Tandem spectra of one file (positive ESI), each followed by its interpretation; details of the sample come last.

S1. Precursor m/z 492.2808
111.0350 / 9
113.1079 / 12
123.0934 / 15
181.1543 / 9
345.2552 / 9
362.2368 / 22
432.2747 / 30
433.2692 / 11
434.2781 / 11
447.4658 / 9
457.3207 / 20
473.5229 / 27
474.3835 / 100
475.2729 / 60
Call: By mass alone: 113.1079 C6H13N2+. Observed at 10.6 min.

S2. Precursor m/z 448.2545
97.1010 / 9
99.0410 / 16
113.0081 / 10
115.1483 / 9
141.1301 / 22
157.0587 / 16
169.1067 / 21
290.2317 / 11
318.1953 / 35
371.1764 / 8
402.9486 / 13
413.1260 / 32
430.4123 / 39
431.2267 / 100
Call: By mass alone: 115.1483 C8H19+, 97.1010 C7H13+. Observed at 10.7 min.

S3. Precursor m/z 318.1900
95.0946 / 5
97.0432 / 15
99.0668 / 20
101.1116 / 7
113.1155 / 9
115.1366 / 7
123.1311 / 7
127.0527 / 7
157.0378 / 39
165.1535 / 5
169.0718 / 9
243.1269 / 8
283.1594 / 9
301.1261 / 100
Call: Composition C15H28NO6+; not identified further. This scan alone may not settle the call. Observed at 10.7 min.

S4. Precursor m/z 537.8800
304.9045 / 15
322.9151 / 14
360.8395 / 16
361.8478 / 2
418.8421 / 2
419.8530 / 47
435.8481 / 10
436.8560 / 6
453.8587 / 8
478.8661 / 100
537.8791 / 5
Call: Likely inorganic or metal-containing ion. Observed at 10.8 min.

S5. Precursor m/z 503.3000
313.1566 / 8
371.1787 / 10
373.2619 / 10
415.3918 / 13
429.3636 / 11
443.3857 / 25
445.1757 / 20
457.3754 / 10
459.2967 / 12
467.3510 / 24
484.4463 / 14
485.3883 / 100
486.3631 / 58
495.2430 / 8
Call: Composition C29H43O7+; not identified further. This scan alone may not settle the call. Observed at 10.8 min.

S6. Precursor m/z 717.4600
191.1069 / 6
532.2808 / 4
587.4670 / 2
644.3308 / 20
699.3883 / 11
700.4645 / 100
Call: Best ion formula, uncertain: C42H61N4O6+. This scan alone may not settle the call. Some main peaks are unassigned, so the spectrum may be mixed. Observed at 10.9 min.

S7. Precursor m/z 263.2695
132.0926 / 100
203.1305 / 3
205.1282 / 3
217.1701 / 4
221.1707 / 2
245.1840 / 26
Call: Best ion formula, uncertain: C14H35N2O2+. This scan alone may not settle the call. Observed at 11.0 min.

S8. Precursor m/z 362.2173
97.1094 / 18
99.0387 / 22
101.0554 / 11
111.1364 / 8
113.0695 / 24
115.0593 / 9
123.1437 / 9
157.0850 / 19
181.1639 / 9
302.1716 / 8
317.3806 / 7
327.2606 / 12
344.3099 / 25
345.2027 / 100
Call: Composition C17H32NO7+; not identified further. This scan alone may not settle the call. Observed at 11.0 min.

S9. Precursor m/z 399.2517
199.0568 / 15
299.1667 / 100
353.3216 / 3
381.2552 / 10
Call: Best ion formula, uncertain: C18H40O7P+. This scan alone may not settle the call. Some main peaks are unassigned, so the spectrum may be mixed. Observed at 11.2 min.

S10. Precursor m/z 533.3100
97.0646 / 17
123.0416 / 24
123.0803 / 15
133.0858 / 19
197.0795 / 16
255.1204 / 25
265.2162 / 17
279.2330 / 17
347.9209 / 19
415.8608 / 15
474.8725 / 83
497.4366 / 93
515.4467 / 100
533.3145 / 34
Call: By mass alone: 133.0858 C6H13O3+, 123.0803 C8H11O+, 97.0646 C6H9O+. Observed at 11.3 min.

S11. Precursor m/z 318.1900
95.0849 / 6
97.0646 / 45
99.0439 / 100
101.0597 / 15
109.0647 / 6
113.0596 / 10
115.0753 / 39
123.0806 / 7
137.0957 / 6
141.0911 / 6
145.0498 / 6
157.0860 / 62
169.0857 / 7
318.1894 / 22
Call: Ion C15H28NO6+, likely [M+NH4]+ of C15H24O6; structure open. Observed at 11.4 min.
Ranked candidates for C15H24O6 [M+NH4]+: CC=COC1C(C2COC(C)(C)O2)OC2OC(C)(C)OC21 11% | none of these 89%
Annotated peaks: m/z 318.1894 C15H28NO6+ (precursor) | m/z 169.0857 C9H13O3+ | m/z 157.0860 C8H13O3+ | m/z 145.0498 C6H9O4+ | m/z 141.0911 C8H13O2+ | m/z 137.0957 C9H13O+ | m/z 123.0806 C8H11O+ | m/z 115.0753 C6H11O2+ | m/z 113.0596 C6H9O2+ | m/z 109.0647 C7H9O+ | m/z 101.0597 C5H9O2+ | m/z 99.0439 C5H7O2+ | m/z 97.0646 C6H9O+ | m/z 95.0849 C7H11+

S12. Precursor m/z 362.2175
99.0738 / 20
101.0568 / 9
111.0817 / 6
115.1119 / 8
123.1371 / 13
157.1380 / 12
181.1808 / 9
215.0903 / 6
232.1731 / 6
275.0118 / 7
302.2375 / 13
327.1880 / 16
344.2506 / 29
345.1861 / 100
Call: Composition C17H32NO7+; not identified further. This scan alone may not settle the call. Observed at 11.6 min.

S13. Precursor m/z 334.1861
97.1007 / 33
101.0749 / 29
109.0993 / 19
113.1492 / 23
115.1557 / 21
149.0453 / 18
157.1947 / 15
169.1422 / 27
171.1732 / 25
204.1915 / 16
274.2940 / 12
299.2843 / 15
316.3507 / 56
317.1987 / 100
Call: Composition C15H28NO7+; not identified further. This scan alone may not settle the call. Observed at 11.6 min.

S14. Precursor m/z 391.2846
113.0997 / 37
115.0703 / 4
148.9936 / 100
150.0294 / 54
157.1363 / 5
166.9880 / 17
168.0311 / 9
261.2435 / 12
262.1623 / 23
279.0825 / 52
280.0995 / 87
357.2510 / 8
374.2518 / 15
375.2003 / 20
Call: Best ion formula, uncertain: C24H39O4+. This scan alone may not settle the call. Some main peaks are unassigned, so the spectrum may be mixed. Observed at 11.8 min.

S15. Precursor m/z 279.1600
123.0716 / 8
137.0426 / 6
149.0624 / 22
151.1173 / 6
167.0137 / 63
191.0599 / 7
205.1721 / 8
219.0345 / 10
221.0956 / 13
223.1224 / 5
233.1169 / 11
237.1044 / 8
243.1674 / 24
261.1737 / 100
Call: Best ion formula, uncertain: C16H23O4+. This scan alone may not settle the call. Some main peaks are unassigned, so the spectrum may be mixed. Observed at 11.9 min.

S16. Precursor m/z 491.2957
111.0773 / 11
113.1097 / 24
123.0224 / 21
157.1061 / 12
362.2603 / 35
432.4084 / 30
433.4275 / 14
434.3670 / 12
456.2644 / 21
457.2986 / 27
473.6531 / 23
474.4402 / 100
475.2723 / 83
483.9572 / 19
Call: Unassigned. Observed at 11.9 min.

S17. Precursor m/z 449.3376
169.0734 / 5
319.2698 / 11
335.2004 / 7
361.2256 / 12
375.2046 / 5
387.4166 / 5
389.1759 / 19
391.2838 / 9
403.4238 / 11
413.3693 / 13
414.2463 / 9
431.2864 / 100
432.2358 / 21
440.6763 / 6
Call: Best ion formula, uncertain: C26H45N2O4+. This scan alone may not settle the call. Observed at 12.0 min.

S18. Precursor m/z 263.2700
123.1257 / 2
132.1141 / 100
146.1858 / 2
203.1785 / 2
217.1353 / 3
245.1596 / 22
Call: Best ion formula, uncertain: C14H35N2O2+. This scan alone may not settle the call. Observed at 12.0 min.

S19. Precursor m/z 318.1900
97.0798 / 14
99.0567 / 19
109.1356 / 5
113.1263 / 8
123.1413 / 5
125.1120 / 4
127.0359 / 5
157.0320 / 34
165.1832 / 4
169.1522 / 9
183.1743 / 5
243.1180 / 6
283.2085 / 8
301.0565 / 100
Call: Composition C15H28NO6+; not identified further. This scan alone may not settle the call. Some main peaks are unassigned, so the spectrum may be mixed. Observed at 12.1 min.

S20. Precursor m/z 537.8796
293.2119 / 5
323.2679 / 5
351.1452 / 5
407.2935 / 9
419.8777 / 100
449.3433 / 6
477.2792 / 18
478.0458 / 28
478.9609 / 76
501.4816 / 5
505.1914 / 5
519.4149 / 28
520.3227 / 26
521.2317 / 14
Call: Likely inorganic or metal-containing ion. This scan alone may not settle the call. Observed at 12.2 min.

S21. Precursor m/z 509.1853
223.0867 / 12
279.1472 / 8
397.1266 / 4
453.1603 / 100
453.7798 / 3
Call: Candidate ion formulas, none certain: C17H34KN4O11+ 0.16. Observed at 12.3 min.

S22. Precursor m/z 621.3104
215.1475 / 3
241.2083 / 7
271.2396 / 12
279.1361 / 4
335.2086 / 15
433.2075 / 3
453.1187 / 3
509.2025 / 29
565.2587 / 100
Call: Composition C33H51O7P2+; not identified further. This scan alone may not settle the call. Observed at 12.4 min.

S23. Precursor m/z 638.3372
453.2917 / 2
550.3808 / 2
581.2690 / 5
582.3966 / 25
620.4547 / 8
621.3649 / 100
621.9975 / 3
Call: Composition C33H54NO7P2+; not identified further. Another ion of the same compound would help confirm this. Some main peaks are unassigned, so the spectrum may be mixed. Observed at 12.4 min.

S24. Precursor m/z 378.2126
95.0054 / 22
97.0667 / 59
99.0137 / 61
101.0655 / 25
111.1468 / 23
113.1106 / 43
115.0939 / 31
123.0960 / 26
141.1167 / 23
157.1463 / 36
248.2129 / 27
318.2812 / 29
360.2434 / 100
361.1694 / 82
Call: Best ion formula, uncertain: C17H32NO8+. This scan alone may not settle the call. Observed at 12.5 min.

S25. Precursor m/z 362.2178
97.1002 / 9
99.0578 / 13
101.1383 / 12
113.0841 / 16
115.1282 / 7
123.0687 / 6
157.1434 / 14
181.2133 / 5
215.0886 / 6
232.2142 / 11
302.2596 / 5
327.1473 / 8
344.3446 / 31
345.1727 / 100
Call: Best ion formula, uncertain: C17H32NO7+. This scan alone may not settle the call. Observed at 12.5 min.

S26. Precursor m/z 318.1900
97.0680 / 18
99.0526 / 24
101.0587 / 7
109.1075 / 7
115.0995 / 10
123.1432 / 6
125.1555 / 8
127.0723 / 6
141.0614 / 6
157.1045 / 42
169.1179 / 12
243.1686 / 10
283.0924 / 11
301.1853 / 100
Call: Composition C15H28NO6+; not identified further. This scan alone may not settle the call. Some main peaks are unassigned, so the spectrum may be mixed. Observed at 12.5 min.

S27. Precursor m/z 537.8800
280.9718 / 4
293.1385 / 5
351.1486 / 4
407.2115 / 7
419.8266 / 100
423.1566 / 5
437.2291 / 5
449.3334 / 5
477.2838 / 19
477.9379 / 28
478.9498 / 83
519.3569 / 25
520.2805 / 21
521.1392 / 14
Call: Likely inorganic or metal-containing ion. This scan alone may not settle the call. Observed at 12.6 min.

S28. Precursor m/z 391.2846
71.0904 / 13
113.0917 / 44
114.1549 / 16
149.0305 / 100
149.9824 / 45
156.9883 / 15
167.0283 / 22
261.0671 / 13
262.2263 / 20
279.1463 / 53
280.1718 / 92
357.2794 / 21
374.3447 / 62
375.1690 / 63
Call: Best ion formula, uncertain: C24H39O4+. This scan alone may not settle the call. Some main peaks are unassigned, so the spectrum may be mixed. Observed at 12.6 min.

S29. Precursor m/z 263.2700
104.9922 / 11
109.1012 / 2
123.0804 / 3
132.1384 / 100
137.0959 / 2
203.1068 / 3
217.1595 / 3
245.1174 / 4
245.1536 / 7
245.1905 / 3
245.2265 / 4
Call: Best ion formula, uncertain: C14H35N2O2+. Observed at 12.7 min.
Annotated peaks: m/z 132.1384 C7H18NO+

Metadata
Organism: Homo sapiens
Mass spectrometer: LTQ Velos ETD
Material: blood plasma
Method: LC-MS/MS lipidomics, positive mode
Clinical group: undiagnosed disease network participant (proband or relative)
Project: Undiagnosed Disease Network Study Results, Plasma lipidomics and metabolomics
